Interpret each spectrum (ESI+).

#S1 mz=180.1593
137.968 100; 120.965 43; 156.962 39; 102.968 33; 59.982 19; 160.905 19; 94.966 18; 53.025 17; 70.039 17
Reads as inorganic or metal-containing ion. (p = 0.80). tR 2279 s.

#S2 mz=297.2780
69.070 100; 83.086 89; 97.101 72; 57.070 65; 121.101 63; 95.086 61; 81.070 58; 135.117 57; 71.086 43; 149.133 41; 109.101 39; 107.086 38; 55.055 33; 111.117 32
Tentatively the lipid FA 18:1 methyl ester (C19H36O2, [M+H]+). (p = 0.65). tR 2279 s.
Peaks:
- 55.055 C4H7+
- 57.070 C4H9+
- 69.070 C5H9+
- 71.086 C5H11+
- 81.070 C6H9+
- 83.086 C6H11+
- 95.086 C7H11+
- 97.101 C7H13+
- 107.086 C8H11+
- 109.101 C8H13+
- 111.117 C8H15+
- 121.101 C9H13+
- 135.117 C10H15+
- 149.133 C11H17+

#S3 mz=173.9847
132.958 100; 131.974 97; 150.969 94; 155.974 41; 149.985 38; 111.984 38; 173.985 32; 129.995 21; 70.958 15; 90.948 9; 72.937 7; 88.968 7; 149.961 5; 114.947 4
Reads as inorganic or metal-containing ion. (p = 0.80). tR 2280 s.

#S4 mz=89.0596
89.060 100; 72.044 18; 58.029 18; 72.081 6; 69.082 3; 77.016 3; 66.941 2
Fragments with one fitting formula: 58.029 C2H4NO+. tR 2281 s.

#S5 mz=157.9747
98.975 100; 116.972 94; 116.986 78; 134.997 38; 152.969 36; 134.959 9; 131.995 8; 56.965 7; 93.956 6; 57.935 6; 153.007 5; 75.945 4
Reads as inorganic or metal-containing ion. (p = 0.80) The spectrum may be mixed. tR 2282 s.

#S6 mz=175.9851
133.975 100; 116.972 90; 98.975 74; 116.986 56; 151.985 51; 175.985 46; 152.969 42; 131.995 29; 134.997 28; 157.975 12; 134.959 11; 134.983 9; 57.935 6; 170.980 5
Reads as inorganic or metal-containing ion. (p = 0.80). tR 2282 s.

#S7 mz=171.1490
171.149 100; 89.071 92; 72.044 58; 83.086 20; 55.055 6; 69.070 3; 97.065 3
Ion C9H19N2O+, likely [M+H]+ of C9H18N2O; structure open. (p = 0.90). tR 2285 s.
Peaks:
- 55.055 C4H7+
- 72.044 C3H6NO+ (loss of C6H13N)
- 83.086 C6H11+ (loss of C3H8N2O)
- 89.071 C3H9N2O+ (loss of C6H10)
- 171.149 C9H19N2O+ (precursor)
Possible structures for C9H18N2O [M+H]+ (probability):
- 28% 3-Cyclohexyl-1,1-dimethylurea, CN(C)C(=O)NC1CCCCC1
- 72% something else

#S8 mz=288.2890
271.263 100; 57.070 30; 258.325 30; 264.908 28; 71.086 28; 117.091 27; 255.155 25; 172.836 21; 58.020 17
Ion C17H38NO2+, likely [M+NH4]+ of C17H34O2; structure open. Likely class: Fatty Acyls. (p = 0.70). tR 2285 s.
Peaks:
- 57.070 C4H9+
- 71.086 C5H11+
- 117.091 C6H13O2+
- 271.263 C17H35O2+ (loss of NH3)
Possible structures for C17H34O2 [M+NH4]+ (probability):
- 49% FA 17:0, CCCCCCCCCCCCCCCCC(=O)O
- 4% undecan-2-yl hexanoate, CCCCCCCCCC(C)OC(=O)CCCCC
- 47% something else

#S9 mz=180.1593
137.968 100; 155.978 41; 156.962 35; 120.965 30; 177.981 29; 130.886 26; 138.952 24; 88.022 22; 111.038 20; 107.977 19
Reads as inorganic or metal-containing ion. A better scan would help confirm this. (p = 0.78). tR 2286 s.

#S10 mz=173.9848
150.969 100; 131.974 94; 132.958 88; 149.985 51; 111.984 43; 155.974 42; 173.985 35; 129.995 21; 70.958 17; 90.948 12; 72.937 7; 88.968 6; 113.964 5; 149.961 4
Reads as inorganic or metal-containing ion. (p = 0.80). tR 2287 s.

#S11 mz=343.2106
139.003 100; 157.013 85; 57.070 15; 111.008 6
[M+H]+ of C18H30O6; a weak lead is tributyl (Z)-prop-1-ene-1,2,3-tricarboxylate, CCCCOC(=O)C=C(CC(=O)OCCCC)C(=O)OCCCC or something close to it. Likely class: Carboxylic acids and derivatives. (p = 0.53). tR 2288 s.
Peaks:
- 57.070 C4H9+
- 111.008 C5H3O3+
- 157.013 C6H5O5+

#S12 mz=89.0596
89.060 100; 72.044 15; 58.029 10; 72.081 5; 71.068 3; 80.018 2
Tentative composition C4H9O2+. This ion alone may not settle the call. tR 2288 s.

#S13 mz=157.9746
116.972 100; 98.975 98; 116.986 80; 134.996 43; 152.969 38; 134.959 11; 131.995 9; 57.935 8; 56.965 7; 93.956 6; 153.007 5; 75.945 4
Reads as inorganic or metal-containing ion. (p = 0.80) The spectrum may be mixed. tR 2289 s.

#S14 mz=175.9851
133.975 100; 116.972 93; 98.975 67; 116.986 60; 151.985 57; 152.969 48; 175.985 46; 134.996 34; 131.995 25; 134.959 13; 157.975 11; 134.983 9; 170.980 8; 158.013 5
Reads as inorganic or metal-containing ion. (p = 0.80). tR 2289 s.

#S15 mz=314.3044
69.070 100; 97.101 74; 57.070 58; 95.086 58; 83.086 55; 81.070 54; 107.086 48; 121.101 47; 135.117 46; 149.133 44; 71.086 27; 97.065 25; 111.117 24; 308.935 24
Ion C19H40NO2+, likely [M+NH4]+ of C19H36O2; structure open. Likely class: Fatty Acyls. (p = 0.71). tR 2291 s.
Peaks:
- 57.070 C4H9+
- 69.070 C5H9+
- 71.086 C5H11+
- 81.070 C6H9+
- 83.086 C6H11+
- 95.086 C7H11+
- 97.065 C6H9O+
- 97.101 C7H13+
- 107.086 C8H11+
- 111.117 C8H15+
- 121.101 C9H13+
- 135.117 C10H15+
- 149.133 C11H17+

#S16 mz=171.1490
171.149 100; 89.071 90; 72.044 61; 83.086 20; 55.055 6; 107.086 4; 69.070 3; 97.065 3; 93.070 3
[M+H]+ of C9H18N2O; a weak lead is 3-Cyclohexyl-1,1-dimethylurea, CN(C)C(=O)NC1CCCCC1 or something close to it. (p = 0.57). tR 2292 s.
Peaks:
- 55.055 C4H7+
- 72.044 C3H6NO+ (loss of C6H13N)
- 83.086 C6H11+ (loss of C3H8N2O)
- 89.071 C3H9N2O+ (loss of C6H10)
- 171.149 C9H19N2O+ (precursor)
Possible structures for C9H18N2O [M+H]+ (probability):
- 33% 3-Cyclohexyl-1,1-dimethylurea, CN(C)C(=O)NC1CCCCC1
- 67% something else

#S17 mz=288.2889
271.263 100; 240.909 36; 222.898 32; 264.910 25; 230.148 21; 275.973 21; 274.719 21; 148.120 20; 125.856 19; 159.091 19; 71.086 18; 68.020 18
Composition C17H38NO2+; not identified further. Some main peaks are unassigned, so the spectrum may be mixed. tR 2292 s.

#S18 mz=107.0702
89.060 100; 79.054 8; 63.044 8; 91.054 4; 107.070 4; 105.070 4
Likely Diethylene glycol, OCCOCCO (C4H10O3, [M+H]+). Likely class: Organooxygen compounds. (p = 0.71). tR 2293 s.
Peaks:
- 63.044 C2H7O2+ (loss of C2H4O)
- 89.060 C4H9O2+ (loss of H2O)
- 107.070 C4H11O3+ (precursor)
Possible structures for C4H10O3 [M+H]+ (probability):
- 71% Diethylene glycol, OCCOCCO
- 29% something else

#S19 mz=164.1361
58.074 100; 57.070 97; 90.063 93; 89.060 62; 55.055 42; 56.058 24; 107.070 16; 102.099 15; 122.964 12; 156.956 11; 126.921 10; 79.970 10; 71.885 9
Unknown. tR 2294 s.

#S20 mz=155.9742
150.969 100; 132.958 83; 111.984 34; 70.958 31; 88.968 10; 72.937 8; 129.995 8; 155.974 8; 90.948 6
Reads as inorganic or metal-containing ion. (p = 0.80). tR 2294 s.

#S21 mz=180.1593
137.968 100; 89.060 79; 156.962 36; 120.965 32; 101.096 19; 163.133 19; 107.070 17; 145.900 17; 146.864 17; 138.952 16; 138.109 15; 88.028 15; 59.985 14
Reads as inorganic or metal-containing ion. A better scan would help confirm this. (p = 0.78). tR 2294 s.

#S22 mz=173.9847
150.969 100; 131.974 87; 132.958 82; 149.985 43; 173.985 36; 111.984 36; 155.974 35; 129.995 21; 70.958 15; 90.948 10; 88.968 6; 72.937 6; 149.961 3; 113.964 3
Reads as inorganic or metal-containing ion. (p = 0.80). tR 2294 s.

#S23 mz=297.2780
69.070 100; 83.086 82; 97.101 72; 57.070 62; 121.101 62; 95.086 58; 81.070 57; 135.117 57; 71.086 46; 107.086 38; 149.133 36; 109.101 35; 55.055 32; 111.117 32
Tentatively the lipid FA 18:1 methyl ester (C19H36O2, [M+H]+). (p = 0.65). tR 2294 s.
Peaks:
- 55.055 C4H7+
- 57.070 C4H9+
- 69.070 C5H9+
- 71.086 C5H11+
- 81.070 C6H9+
- 83.086 C6H11+
- 95.086 C7H11+
- 97.101 C7H13+
- 107.086 C8H11+
- 109.101 C8H13+
- 111.117 C8H15+
- 121.101 C9H13+
- 135.117 C10H15+
- 149.133 C11H17+

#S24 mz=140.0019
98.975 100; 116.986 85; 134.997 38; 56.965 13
Reads as inorganic or metal-containing ion. (p = 0.80). tR 2295 s.

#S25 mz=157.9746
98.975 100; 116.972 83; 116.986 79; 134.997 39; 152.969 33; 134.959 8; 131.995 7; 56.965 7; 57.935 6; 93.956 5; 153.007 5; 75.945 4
Reads as inorganic or metal-containing ion. (p = 0.80) The spectrum may be mixed. tR 2296 s.

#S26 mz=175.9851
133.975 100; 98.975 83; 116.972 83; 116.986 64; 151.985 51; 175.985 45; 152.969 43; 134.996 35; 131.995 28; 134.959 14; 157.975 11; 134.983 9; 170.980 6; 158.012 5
Reads as inorganic or metal-containing ion. (p = 0.80). tR 2297 s.

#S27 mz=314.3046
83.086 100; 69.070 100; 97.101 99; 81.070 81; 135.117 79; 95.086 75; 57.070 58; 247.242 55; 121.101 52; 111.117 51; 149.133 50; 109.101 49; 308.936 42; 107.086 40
Ion C19H40NO2+, likely [M+NH4]+ of C19H36O2; structure open. Likely class: Fatty Acyls. (p = 0.71). tR 2299 s.
Peaks:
- 57.070 C4H9+
- 69.070 C5H9+
- 81.070 C6H9+
- 83.086 C6H11+
- 95.086 C7H11+
- 97.101 C7H13+
- 107.086 C8H11+
- 109.101 C8H13+
- 111.117 C8H15+
- 121.101 C9H13+
- 135.117 C10H15+
- 149.133 C11H17+
- 247.242 C18H31+ (loss of CH9NO2)

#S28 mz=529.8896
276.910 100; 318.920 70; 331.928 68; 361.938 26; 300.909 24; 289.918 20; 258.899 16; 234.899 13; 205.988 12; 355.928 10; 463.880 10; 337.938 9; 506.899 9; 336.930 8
Reads as inorganic or metal-containing ion. (p = 0.80). tR 2300 s.

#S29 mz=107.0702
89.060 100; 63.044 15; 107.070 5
Likely Diethylene glycol, OCCOCCO (C4H10O3, [M+H]+). Likely class: Organooxygen compounds. (p = 0.71). tR 2301 s.
Peaks:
- 63.044 C2H7O2+ (loss of C2H4O)
- 89.060 C4H9O2+ (loss of H2O)
- 107.070 C4H11O3+ (precursor)
Possible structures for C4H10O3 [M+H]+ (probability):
- 71% Diethylene glycol, OCCOCCO
- 29% something else

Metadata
Source: Mus musculus
Instrument: Thermo Exactive Plus Orbitrap
Run details: time: 9 h; genotype: wild type; material: bone marrow-derived macrophages; treatment: cystine starvation; method: HILIC, positive mode; chromatography: HILIC; XBridge BEH Amide (150 x 2.1mm, 2.5um)
Data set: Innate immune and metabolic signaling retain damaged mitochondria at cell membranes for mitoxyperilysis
